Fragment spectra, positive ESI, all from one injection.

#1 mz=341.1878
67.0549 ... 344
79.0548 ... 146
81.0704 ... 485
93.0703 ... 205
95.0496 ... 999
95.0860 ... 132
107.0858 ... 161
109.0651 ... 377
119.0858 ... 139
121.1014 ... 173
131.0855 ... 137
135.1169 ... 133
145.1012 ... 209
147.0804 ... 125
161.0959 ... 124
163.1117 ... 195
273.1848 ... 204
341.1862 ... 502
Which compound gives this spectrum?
Ranked ion formulas (unconfirmed): C18H30O4P+ (score 0.56, explains 80%). If right, neutral C18H29O4P, [M+H]+. If C18H30O4P+: main product ions: 109.0651 C7H9O+, 95.0496 C6H7O+, 81.0704 C6H9+, 67.0549 C5H7+. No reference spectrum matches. Retention time: 9.1 min.

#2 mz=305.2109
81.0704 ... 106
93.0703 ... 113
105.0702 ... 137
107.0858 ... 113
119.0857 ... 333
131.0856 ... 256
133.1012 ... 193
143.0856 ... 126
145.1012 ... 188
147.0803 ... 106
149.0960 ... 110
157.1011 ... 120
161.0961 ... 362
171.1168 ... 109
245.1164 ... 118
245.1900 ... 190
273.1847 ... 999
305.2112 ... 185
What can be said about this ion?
Mass differences fit CH4O to 273.1847, C2H4O2 to 245.1900. Peaks explained: 245.1900 C17H25O+, 161.0961 C11H13O+, 145.1012 C11H13+, 133.1012 C10H13+, 131.0856 C10H11+, 119.0857 C9H11+. Composition C19H29O3+; not identified further. Estimated probability 1.00. Retention time: 9.2 min.
Chance of each structure for C19H28O3 [M+H]+: CCC=CC=C1C(=O)C=CC1CCCCCCCC(=O)OC 0.21; other 0.79

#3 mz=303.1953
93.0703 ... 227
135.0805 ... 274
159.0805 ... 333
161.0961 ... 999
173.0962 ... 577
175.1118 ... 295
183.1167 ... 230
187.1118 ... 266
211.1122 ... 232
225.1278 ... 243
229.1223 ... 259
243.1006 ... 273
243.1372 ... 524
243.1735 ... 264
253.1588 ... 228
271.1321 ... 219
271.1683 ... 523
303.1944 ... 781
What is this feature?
Fragments with one fitting formula: 173.0962 C12H13O+, 161.0961 C11H13O+, 159.0805 C11H11O+. No formula scored well. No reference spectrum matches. Retention time: 9.3 min.

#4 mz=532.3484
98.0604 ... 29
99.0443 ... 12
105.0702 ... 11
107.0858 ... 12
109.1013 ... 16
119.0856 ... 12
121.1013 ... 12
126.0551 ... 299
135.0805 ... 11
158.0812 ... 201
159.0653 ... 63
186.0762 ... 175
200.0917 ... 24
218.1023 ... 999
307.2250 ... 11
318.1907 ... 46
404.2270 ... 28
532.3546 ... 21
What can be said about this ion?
Ranked ion formulas (unconfirmed): C27H50NO9+ (score 0.79, explains 89%). If C27H50NO9+: fragment formulas: 218.1023 C9H16NO5+, 186.0762 C8H12NO4+, 159.0653 C7H11O4+, 158.0812 C7H12NO3+. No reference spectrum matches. Retention time: 9.5 min.

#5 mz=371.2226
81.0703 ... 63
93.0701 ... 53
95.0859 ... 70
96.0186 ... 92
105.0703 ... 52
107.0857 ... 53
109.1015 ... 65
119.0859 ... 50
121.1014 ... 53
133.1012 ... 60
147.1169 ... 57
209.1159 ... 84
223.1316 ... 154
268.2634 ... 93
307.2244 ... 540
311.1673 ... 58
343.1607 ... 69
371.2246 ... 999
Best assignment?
Assigned ions: 133.1012 C10H13+, 109.1015 C8H13+, 95.0859 C7H11+, 81.0703 C6H9+. Ion formula probably C23H31O4+. Retention time: 9.6 min.

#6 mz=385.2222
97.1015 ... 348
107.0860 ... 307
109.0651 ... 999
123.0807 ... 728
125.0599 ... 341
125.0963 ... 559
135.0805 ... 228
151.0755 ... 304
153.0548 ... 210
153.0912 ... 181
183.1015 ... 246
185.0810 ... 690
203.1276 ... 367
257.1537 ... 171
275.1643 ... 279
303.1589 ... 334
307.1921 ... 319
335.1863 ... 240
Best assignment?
Fragment formulas: 185.0810 C9H13O4+, 125.0963 C8H13O+, 123.0807 C8H11O+, 109.0651 C7H9O+. C20H33O7+; most likely C20H32O7 as [M+H]+. No structure assigned. Estimated probability 0.81. Retention time: 9.6 min.

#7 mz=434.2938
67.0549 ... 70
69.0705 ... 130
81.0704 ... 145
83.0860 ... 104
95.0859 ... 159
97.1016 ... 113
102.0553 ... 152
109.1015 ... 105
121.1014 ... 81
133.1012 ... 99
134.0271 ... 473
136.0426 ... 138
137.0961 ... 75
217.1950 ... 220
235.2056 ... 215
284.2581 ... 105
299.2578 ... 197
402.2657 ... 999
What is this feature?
C22H44NO5S+; most likely C22H43NO5S as [M+H]+. No structure assigned. Estimated probability 0.96. Retention time: 9.6 min.

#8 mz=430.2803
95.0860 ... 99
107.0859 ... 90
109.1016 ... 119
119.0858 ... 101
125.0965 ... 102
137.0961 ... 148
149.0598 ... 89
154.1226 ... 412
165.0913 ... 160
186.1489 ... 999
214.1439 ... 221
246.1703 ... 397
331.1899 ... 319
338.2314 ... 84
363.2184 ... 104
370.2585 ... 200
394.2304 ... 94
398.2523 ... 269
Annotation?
Assigned ions: 246.1703 C12H24NO4+, 214.1439 C11H20NO3+, 186.1489 C10H20NO2+, 154.1226 C9H16NO+. C22H40NO7+; most likely C22H39NO7 as [M+H]+. No structure assigned. Estimated probability 0.83. Retention time: 9.7 min.

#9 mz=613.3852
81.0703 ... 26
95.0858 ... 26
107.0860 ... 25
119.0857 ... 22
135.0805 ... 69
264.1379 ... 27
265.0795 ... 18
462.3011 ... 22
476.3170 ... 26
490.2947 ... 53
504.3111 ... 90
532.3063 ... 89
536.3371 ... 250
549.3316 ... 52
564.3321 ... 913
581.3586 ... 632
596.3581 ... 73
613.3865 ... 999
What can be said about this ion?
Fragments with one fitting formula: 135.0805 C9H11O+. Ranked ion formulas (unconfirmed): C35H53N2O7+ (score 0.66, explains 90%). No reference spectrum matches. Retention time: 9.7 min.

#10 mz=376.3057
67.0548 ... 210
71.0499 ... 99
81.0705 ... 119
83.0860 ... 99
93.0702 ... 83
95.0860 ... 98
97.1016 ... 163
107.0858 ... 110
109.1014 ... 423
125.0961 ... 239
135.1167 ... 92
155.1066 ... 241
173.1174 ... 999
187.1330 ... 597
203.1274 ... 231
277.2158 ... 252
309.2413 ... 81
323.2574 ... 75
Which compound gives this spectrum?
C20H42NO5+; most likely C20H38O5 as [M+NH4]+. No structure assigned. Estimated probability 0.87. Retention time: 9.8 min.

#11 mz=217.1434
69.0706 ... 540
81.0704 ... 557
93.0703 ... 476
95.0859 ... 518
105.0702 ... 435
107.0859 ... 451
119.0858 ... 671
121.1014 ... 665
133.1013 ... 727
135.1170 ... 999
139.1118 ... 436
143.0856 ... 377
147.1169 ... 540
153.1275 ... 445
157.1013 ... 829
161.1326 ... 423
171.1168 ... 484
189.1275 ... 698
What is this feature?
Mass differences fit CH2O2 + H2O to 153.1275. [M+H]+ of C11H20O4; best candidate, uncertain: 10-Methoxy-10-oxodecanoic acid, COC(=O)CCCCCCCCC(=O)O. This scan alone may not settle the call. Estimated probability 0.57. Retention time: 10.1 min.
Chance of each structure for C11H20O4 [M+H]+: 10-Methoxy-10-oxodecanoic acid, COC(=O)CCCCCCCCC(=O)O 0.57; Undecanedioic acid, O=C(O)CCCCCCCCCC(=O)O 0.04; other 0.39

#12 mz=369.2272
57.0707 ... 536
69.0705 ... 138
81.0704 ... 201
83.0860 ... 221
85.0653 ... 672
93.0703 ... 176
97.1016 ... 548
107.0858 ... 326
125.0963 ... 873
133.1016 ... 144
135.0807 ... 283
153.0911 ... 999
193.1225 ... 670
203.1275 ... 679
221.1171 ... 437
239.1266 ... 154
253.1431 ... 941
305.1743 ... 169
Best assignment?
C20H33O6+; most likely C20H32O6 as [M+H]+. No structure assigned. Estimated probability 0.71. Retention time: 10.1 min.

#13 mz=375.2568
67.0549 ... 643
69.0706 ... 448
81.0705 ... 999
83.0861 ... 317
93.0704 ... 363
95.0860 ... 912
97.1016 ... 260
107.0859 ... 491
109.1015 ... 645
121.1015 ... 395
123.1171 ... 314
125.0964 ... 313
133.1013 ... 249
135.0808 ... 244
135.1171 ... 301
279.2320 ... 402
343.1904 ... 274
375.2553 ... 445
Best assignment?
Ion formula probably C19H36NO6+. The selected precursor is its M+1 isotope peak. Estimated probability 0.72. Retention time: 10.1 min.

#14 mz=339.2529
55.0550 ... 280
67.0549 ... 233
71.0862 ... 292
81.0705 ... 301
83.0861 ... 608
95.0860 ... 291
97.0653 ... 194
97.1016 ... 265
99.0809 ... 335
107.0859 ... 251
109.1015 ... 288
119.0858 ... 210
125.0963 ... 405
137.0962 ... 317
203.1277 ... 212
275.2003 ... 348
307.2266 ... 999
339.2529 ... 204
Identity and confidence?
Mass differences fit CH4O to 307.2266. Composition C20H35O4+; not identified further. Estimated probability 1.00. Retention time: 10.2 min.

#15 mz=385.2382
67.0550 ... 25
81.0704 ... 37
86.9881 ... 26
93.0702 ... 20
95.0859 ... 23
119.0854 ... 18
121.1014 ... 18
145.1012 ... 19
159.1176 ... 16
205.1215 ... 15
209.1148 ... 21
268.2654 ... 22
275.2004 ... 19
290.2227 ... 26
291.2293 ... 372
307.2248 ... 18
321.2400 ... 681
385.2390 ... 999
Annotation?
Ion formula probably C19H38NaO4S+. Estimated probability 0.73. Retention time: 10.3 min.

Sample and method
Source given for the study: environmental samples
Extract: PPL solid-phase extraction
Material: algae extract 45% in marine DOM
Method: laboratory 7
Data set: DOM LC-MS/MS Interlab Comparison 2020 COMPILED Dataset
